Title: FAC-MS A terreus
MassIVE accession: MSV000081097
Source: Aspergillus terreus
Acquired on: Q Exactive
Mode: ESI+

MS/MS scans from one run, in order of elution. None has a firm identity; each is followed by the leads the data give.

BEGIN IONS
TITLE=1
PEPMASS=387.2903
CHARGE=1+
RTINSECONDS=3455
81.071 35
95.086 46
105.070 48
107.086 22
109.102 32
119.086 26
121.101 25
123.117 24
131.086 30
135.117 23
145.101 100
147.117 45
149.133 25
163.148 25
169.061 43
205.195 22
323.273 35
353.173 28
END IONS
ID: Low-mass fragments fit 169.061 C7H9N2O3+, 147.117 C11H15+, 145.101 C11H13+, 131.086 C10H11+, 109.102 C8H13+, 105.070 C8H9+, 95.086 C7H11+, 81.071 C6H9+. Formula: undetermined. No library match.

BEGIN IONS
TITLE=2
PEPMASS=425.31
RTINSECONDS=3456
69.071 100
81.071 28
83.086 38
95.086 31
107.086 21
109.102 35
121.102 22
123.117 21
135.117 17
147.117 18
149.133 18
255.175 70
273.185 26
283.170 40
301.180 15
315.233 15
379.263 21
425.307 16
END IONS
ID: Low-mass fragments fit 149.133 C11H17+, 147.117 C11H15+, 135.117 C10H15+, 123.117 C9H15+, 121.102 C9H13+, 109.102 C8H13+, 107.086 C8H11+, 95.086 C7H11+. Formula: undetermined. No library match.

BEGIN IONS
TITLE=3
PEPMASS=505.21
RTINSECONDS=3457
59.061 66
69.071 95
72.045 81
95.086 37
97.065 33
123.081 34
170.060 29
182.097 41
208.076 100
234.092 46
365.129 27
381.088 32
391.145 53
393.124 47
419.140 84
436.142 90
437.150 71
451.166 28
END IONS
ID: Low-mass fragments fit 123.081 C8H11O+, 97.065 C6H9O+, 95.086 C7H11+. Formula: undetermined. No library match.

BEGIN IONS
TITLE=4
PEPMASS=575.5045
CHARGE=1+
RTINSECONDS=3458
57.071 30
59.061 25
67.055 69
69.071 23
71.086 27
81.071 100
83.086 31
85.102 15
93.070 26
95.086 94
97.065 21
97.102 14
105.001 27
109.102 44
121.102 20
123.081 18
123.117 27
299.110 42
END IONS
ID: Low-mass fragments fit 123.117 C9H15+, 123.081 C8H11O+, 121.102 C9H13+, 109.102 C8H13+, 97.065 C6H9O+, 95.086 C7H11+, 93.070 C7H9+. Formula: undetermined. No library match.

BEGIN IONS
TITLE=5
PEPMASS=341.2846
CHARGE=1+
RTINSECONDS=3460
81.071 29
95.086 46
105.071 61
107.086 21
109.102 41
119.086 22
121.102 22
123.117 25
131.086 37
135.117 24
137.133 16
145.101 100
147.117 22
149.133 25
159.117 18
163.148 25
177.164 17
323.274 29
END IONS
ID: Low-mass fragments fit 163.148 C12H19+, 149.133 C11H17+, 145.101 C11H13+, 135.117 C10H15+, 131.086 C10H11+, 123.117 C9H15+, 109.102 C8H13+, 105.071 C8H9+. Formula: undetermined. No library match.

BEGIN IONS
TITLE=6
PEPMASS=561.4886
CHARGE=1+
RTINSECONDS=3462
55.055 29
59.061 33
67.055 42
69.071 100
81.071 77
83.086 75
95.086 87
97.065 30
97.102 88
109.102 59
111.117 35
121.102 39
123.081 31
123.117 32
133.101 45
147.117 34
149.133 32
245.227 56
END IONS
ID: Low-mass fragments fit 147.117 C11H15+, 133.101 C10H13+, 123.117 C9H15+, 121.102 C9H13+, 111.117 C8H15+, 109.102 C8H13+, 97.102 C7H13+, 95.086 C7H11+. Formula: undetermined. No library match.

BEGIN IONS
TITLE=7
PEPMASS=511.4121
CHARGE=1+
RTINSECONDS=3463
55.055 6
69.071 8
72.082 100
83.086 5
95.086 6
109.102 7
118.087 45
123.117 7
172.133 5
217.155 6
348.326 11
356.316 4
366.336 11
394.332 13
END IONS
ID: Low-mass fragments fit 172.133 C9H18NO2+, 123.117 C9H15+, 118.087 C5H12NO2+, 109.102 C8H13+, 95.086 C7H11+. Formula: undetermined. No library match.

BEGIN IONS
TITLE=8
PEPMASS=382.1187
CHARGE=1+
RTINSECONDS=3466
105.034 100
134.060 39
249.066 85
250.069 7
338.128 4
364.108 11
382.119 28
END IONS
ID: Formula: undetermined. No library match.

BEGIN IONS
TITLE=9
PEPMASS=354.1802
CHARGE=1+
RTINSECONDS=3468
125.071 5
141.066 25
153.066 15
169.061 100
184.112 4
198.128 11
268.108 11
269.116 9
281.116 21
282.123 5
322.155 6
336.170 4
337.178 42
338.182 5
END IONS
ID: Low-mass fragments fit 169.061 C7H9N2O3+, 153.066 C7H9N2O2+, 141.066 C6H9N2O2+. Formula: undetermined. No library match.

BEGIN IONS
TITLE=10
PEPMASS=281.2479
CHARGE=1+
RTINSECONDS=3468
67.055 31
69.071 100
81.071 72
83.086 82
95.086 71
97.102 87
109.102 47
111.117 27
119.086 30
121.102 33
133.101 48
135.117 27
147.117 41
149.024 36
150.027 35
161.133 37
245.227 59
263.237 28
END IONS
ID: Low-mass fragments fit 135.117 C10H15+, 121.102 C9H13+, 111.117 C8H15+, 109.102 C8H13+, 97.102 C7H13+, 95.086 C7H11+. Formula: undetermined. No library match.

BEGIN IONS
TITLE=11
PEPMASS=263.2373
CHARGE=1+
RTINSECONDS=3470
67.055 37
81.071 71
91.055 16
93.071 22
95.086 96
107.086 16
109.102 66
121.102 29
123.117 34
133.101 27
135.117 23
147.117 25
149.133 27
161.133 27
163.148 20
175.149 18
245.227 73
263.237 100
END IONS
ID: Low-mass fragments fit 161.133 C12H17+, 149.133 C11H17+, 147.117 C11H15+, 133.101 C10H13+, 123.117 C9H15+, 121.102 C9H13+, 109.102 C8H13+, 95.086 C7H11+. Formula: undetermined. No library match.

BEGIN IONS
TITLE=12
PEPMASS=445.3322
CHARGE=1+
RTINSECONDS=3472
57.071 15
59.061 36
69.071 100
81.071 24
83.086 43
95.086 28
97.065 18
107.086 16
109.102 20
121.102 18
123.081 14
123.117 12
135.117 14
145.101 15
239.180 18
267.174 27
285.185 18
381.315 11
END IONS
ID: Low-mass fragments fit 145.101 C11H13+, 135.117 C10H15+, 123.081 C8H11O+, 121.102 C9H13+, 109.102 C8H13+, 107.086 C8H11+, 97.065 C6H9O+, 95.086 C7H11+. Formula: undetermined. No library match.

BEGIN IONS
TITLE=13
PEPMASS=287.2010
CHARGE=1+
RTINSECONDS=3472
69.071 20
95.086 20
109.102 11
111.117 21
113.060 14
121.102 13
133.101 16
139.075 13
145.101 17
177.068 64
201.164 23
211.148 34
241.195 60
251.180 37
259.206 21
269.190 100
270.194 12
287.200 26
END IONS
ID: Low-mass fragments fit 145.101 C11H13+, 133.101 C10H13+, 121.102 C9H13+, 113.060 C6H9O2+, 111.117 C8H15+, 109.102 C8H13+, 95.086 C7H11+. Formula: undetermined. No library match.

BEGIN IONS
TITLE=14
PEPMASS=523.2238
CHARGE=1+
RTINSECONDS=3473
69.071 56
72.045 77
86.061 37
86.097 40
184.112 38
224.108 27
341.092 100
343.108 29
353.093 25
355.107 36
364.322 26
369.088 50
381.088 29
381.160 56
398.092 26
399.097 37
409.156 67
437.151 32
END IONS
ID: Formula: undetermined. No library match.

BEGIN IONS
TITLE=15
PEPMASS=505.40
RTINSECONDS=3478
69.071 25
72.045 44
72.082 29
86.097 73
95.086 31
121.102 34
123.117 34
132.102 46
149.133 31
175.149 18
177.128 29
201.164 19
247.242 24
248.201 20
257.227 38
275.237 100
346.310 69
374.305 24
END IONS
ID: Low-mass fragments fit 149.133 C11H17+, 132.102 C6H14NO2+, 123.117 C9H15+, 121.102 C9H13+, 95.086 C7H11+. Formula: undetermined. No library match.

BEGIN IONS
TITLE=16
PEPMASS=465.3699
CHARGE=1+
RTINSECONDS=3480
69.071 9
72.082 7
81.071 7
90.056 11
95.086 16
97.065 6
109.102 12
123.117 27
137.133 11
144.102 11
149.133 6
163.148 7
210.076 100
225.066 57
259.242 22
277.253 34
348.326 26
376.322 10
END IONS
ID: Low-mass fragments fit 163.148 C12H19+, 149.133 C11H17+, 144.102 C7H14NO2+, 137.133 C10H17+, 123.117 C9H15+, 109.102 C8H13+, 97.065 C6H9O+, 95.086 C7H11+. Formula: undetermined. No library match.

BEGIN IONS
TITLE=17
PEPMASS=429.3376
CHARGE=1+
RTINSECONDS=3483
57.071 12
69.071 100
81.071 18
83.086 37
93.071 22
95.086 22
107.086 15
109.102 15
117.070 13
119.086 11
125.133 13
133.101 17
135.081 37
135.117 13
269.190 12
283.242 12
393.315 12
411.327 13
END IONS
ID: Low-mass fragments fit 135.117 C10H15+, 135.081 C9H11O+, 133.101 C10H13+, 117.070 C9H9+, 109.102 C8H13+, 107.086 C8H11+, 95.086 C7H11+, 93.071 C7H9+. Formula: undetermined. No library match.

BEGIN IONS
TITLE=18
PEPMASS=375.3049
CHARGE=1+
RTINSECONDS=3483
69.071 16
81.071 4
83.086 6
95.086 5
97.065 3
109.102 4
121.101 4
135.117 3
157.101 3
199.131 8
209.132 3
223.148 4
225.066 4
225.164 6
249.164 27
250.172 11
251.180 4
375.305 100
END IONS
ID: Low-mass fragments fit 157.101 C12H13+, 135.117 C10H15+, 121.101 C9H13+, 109.102 C8H13+, 97.065 C6H9O+, 95.086 C7H11+. Formula: undetermined. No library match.

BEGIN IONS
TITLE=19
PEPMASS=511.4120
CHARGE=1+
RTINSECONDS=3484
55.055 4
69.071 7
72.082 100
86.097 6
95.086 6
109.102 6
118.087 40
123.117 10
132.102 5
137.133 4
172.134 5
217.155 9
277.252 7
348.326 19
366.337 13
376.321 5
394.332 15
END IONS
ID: Low-mass fragments fit 172.134 C9H18NO2+, 132.102 C6H14NO2+, 123.117 C9H15+, 118.087 C5H12NO2+, 109.102 C8H13+, 95.086 C7H11+. Formula: undetermined. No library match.

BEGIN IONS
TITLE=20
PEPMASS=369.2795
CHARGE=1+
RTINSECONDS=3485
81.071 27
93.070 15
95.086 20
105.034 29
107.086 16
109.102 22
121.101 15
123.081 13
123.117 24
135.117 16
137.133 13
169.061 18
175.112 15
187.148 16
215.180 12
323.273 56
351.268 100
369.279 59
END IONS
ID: Low-mass fragments fit 169.061 C7H9N2O3+, 135.117 C10H15+, 123.117 C9H15+, 121.101 C9H13+, 109.102 C8H13+, 107.086 C8H11+, 95.086 C7H11+, 93.070 C7H9+. Formula: undetermined. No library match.

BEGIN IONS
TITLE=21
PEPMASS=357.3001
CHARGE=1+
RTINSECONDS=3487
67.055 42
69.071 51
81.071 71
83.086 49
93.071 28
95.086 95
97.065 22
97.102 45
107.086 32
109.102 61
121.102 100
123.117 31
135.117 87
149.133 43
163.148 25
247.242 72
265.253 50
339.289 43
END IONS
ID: Low-mass fragments fit 149.133 C11H17+, 135.117 C10H15+, 123.117 C9H15+, 121.102 C9H13+, 109.102 C8H13+, 107.086 C8H11+, 97.102 C7H13+, 95.086 C7H11+. Formula: undetermined. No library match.

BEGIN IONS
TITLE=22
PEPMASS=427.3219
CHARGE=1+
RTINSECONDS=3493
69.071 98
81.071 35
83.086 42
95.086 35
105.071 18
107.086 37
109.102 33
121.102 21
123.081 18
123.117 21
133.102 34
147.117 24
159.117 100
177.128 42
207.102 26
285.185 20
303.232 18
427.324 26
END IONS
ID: Low-mass fragments fit 159.117 C12H15+, 147.117 C11H15+, 133.102 C10H13+, 123.117 C9H15+, 121.102 C9H13+, 109.102 C8H13+, 107.086 C8H11+, 95.086 C7H11+. Formula: undetermined. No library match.

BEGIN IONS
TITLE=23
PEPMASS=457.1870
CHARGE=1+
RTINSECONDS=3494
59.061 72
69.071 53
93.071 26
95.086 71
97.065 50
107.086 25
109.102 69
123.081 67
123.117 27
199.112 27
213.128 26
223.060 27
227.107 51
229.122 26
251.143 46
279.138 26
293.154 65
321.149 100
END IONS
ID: Low-mass fragments fit 123.117 C9H15+, 123.081 C8H11O+, 109.102 C8H13+, 107.086 C8H11+, 97.065 C6H9O+, 95.086 C7H11+. Formula: undetermined. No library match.

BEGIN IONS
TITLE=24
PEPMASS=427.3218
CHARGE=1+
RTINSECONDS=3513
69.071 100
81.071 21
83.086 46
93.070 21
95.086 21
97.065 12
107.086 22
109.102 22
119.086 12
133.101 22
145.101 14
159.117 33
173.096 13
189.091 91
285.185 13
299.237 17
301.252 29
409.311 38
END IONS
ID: Low-mass fragments fit 159.117 C12H15+, 145.101 C11H13+, 133.101 C10H13+, 119.086 C9H11+, 109.102 C8H13+, 107.086 C8H11+, 95.086 C7H11+, 93.070 C7H9+. Formula: undetermined. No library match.

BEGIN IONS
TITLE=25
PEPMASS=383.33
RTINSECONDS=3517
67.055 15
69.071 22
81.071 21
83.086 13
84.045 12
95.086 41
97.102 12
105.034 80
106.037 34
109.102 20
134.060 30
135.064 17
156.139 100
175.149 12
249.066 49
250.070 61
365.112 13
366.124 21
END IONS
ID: Low-mass fragments fit 156.139 C9H18NO+, 109.102 C8H13+, 97.102 C7H13+, 95.086 C7H11+. Formula: undetermined. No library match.
